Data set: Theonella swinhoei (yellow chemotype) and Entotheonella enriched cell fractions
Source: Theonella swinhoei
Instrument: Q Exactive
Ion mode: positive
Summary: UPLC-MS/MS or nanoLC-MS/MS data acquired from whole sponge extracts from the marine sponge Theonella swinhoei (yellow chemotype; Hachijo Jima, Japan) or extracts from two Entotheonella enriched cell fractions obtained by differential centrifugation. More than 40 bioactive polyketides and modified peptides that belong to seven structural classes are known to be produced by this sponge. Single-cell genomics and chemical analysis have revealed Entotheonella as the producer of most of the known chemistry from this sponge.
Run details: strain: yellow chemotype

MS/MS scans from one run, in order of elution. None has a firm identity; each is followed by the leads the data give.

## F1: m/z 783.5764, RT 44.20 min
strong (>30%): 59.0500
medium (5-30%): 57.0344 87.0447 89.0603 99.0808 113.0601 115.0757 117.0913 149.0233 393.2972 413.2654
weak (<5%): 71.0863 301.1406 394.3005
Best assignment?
Fragments with one fitting formula: 89.0603 C4H9O2+, 87.0447 C4H7O2+, 59.0500 C3H7O+, 57.0344 C3H5O+. No confident formula. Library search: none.

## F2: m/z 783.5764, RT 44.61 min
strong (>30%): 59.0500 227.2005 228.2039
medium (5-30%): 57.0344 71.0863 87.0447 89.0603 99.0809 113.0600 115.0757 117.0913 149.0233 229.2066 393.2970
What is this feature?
Fragments with one fitting formula: 89.0603 C4H9O2+, 87.0447 C4H7O2+, 71.0863 C5H11+, 59.0500 C3H7O+, 57.0344 C3H5O+. No confident formula. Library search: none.

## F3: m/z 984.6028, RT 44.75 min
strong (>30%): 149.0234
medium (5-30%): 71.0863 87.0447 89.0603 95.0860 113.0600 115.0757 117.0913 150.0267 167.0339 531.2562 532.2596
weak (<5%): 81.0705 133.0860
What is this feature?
Fragments with one fitting formula: 89.0603 C4H9O2+, 87.0447 C4H7O2+, 71.0863 C5H11+. No confident formula. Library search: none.

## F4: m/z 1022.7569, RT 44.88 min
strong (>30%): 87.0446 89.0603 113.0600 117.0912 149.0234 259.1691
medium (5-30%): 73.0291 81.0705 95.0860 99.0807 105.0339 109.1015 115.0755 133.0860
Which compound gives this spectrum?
Best ion formula, uncertain: C51H108NO18+. This spectrum alone may not be enough to confirm it. (p = 0.59)

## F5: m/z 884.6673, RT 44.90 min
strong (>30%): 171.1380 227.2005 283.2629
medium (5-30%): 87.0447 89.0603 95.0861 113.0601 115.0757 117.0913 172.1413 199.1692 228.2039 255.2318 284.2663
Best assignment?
Likely formula C46H90O14 ([M+NH4]+, ion C46H94NO14+). This scan alone may not settle the call. (p = 0.86).
Possible structures for C46H90O14 [M+NH4]+ (probability): 30% CCCCCCCCCCCC(=O)OCCOCCOCCOCCOCCOCCOCCOCCOCCOCCOCCOC(=O)CCCCCCCCCCC; 6% CCCCCCCCCCCCCC(=O)OCCOCCOCCOCCOCCOCCOCCOCCOCCOCCOCCOC(=O)CCCCCCCCC (in silico); 64% other

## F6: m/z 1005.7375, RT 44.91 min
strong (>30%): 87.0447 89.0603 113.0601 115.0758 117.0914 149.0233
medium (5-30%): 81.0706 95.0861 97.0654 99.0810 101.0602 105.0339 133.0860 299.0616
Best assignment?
Fragments with one fitting formula: 89.0603 C4H9O2+, 87.0447 C4H7O2+, 81.0706 C6H9+. No confident formula. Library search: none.

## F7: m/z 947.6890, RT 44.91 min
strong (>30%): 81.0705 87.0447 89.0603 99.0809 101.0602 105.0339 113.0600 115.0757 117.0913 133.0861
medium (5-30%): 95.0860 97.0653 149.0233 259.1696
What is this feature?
Fragments with one fitting formula: 89.0603 C4H9O2+, 87.0447 C4H7O2+, 81.0705 C6H9+. No confident formula. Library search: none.

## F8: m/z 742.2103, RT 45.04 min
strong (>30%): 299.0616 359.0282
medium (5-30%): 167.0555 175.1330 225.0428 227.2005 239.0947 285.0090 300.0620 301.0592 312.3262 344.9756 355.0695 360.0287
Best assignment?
Likely siloxane background ion. (p = 0.95)

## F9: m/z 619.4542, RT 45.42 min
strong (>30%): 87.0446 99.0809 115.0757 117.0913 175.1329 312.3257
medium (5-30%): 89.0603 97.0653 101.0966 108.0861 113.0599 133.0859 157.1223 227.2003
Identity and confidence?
Fragments with one fitting formula: 89.0603 C4H9O2+, 87.0446 C4H7O2+. No confident formula. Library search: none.

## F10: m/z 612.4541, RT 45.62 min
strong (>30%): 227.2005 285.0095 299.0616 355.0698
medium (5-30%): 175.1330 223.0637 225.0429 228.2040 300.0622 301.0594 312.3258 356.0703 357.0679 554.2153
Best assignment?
Likely siloxane background ion. (p = 0.95)

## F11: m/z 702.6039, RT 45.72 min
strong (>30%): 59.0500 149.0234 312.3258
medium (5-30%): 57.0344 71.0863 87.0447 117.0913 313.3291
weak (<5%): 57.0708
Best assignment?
Fragments with one fitting formula: 87.0447 C4H7O2+, 71.0863 C5H11+, 59.0500 C3H7O+, 57.0344 C3H5O+. No confident formula. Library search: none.

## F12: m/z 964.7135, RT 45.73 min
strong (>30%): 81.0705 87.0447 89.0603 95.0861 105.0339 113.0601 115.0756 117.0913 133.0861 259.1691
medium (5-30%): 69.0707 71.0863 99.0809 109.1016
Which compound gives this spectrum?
Best ion formula, uncertain: C48H102NO17+. This spectrum alone may not be enough to confirm it. (p = 0.62).
Possible structures for C48H98O17 [M+NH4]+ (probability): 10% CCCCCCCCCCOCC(C)OCC(C)OCC(C)OCC(C)OCC(C)OCC(C)OCCOCCOCCOCCOCCOCCOCCOCCOCCOCCO (in silico); 90% other

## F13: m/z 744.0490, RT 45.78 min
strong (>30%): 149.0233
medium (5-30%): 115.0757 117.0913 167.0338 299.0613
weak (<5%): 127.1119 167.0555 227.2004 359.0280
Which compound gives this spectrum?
Likely siloxane background ion. This scan alone may not settle the call. (p = 0.93)

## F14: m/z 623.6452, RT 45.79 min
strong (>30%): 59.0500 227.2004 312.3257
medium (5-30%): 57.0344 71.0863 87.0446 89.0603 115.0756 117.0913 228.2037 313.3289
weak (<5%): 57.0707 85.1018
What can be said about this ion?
Best ion formula, uncertain: C40H83N2O2+. (p = 0.53)

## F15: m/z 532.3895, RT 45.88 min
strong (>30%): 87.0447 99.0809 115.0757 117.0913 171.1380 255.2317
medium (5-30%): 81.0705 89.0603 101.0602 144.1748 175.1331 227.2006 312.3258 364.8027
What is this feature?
Fragments with one fitting formula: 144.1748 C9H22N+, 89.0603 C4H9O2+, 87.0447 C4H7O2+, 81.0705 C6H9+. No confident formula. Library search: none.

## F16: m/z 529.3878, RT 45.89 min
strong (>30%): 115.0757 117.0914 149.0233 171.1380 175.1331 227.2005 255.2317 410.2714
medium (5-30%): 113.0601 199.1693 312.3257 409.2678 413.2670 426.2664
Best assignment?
Ranked ion formulas (unconfirmed): C28H53N2O7+, score 0.09. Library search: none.

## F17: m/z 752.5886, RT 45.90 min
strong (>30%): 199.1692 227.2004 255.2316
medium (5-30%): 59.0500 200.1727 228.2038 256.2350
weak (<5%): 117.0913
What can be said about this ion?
Tentatively CCCCCCCCCCCC(=O)OCCOCCOCCOCCOCCOCCOCCOCCOC(=O)CCCCCCCCCCC or a related isomer (C40H78O11, [M+NH4]+). (p = 0.64).
Possible structures for C40H78O11 [M+NH4]+ (probability): 64% CCCCCCCCCCCC(=O)OCCOCCOCCOCCOCCOCCOCCOCCOC(=O)CCCCCCCCCCC; 36% other

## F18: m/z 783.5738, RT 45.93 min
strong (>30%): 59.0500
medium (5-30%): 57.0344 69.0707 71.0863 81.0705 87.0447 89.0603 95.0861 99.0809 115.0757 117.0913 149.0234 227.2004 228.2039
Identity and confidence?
Fragments with one fitting formula: 89.0603 C4H9O2+, 87.0447 C4H7O2+, 81.0705 C6H9+, 71.0863 C5H11+, 69.0707 C5H9+, 59.0500 C3H7O+, 57.0344 C3H5O+. No confident formula. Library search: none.

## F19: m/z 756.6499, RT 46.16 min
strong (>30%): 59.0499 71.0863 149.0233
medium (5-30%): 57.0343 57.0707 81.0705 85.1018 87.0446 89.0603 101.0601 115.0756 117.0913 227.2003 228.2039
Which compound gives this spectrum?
Fragments with one fitting formula: 89.0603 C4H9O2+, 87.0446 C4H7O2+, 85.1018 C6H13+, 71.0863 C5H11+, 59.0499 C3H7O+, 57.0707 C4H9+, 57.0343 C3H5O+. No confident formula. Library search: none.

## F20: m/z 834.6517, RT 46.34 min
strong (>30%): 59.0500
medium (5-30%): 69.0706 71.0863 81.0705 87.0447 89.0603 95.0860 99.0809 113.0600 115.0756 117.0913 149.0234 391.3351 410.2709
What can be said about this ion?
Fragments with one fitting formula: 89.0603 C4H9O2+, 87.0447 C4H7O2+, 81.0705 C6H9+, 71.0863 C5H11+, 69.0706 C5H9+, 59.0500 C3H7O+. No confident formula. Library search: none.

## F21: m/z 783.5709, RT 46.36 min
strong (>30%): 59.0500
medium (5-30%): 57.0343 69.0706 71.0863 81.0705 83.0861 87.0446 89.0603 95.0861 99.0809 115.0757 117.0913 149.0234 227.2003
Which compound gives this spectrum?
Fragments with one fitting formula: 89.0603 C4H9O2+, 87.0446 C4H7O2+, 83.0861 C6H11+, 81.0705 C6H9+, 71.0863 C5H11+, 69.0706 C5H9+, 59.0500 C3H7O+, 57.0343 C3H5O+. No confident formula. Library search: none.

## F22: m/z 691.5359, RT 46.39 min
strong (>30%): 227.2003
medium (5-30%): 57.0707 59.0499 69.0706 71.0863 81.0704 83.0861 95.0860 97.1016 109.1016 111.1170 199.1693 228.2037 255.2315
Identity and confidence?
Fragments with one fitting formula: 111.1170 C8H15+, 97.1016 C7H13+, 83.0861 C6H11+, 71.0863 C5H11+, 69.0706 C5H9+, 59.0499 C3H7O+, 57.0707 C4H9+. Ranked ion formulas (unconfirmed): C38H75O10+, score 0.12. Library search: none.

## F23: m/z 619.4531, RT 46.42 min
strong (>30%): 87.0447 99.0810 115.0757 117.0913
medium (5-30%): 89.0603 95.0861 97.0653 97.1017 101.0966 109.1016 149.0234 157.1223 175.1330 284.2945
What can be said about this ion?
Fragments with one fitting formula: 97.1017 C7H13+, 89.0603 C4H9O2+, 87.0447 C4H7O2+. Ranked ion formulas (unconfirmed): C37H63O7+, score 0.09. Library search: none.

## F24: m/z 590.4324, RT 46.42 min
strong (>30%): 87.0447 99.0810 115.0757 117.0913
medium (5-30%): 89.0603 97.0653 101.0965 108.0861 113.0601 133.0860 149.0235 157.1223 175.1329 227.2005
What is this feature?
Fragments with one fitting formula: 89.0603 C4H9O2+, 87.0447 C4H7O2+. No confident formula. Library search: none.

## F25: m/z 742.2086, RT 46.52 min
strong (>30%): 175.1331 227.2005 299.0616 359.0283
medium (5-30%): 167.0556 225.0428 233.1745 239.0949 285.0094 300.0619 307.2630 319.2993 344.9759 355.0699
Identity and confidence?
Likely siloxane background ion. (p = 0.95)

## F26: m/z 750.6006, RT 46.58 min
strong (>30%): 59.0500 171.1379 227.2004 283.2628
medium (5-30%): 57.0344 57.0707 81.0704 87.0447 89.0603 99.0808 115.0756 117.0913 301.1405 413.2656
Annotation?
Fragments with one fitting formula: 89.0603 C4H9O2+, 87.0447 C4H7O2+, 59.0500 C3H7O+, 57.0707 C4H9+, 57.0344 C3H5O+. Ranked ion formulas (unconfirmed): C41H85NO8P+, score 0.53. The first would be C41H84NO8P as [M+H]+. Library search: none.

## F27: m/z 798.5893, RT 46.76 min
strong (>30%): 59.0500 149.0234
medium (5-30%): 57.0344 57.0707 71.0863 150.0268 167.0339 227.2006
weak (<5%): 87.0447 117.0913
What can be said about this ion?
Tentatively Dioctyl Phthalate, CCCCCCCCOC(=O)c1ccccc1C(=O)OCCCCCCCC or a related isomer (C24H38O4, [2M+NH4]+). Another ion of the same compound would help confirm this. (p = 0.55)

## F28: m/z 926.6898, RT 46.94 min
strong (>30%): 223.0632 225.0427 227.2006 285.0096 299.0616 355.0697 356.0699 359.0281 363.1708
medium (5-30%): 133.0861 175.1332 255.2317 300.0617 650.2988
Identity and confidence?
Likely siloxane background ion. (p = 0.95)

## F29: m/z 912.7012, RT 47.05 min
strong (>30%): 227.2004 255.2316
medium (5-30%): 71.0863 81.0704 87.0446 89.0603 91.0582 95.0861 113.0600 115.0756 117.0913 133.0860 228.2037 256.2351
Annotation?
Fragments with one fitting formula: 89.0603 C4H9O2+, 87.0446 C4H7O2+, 71.0863 C5H11+. No confident formula. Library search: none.
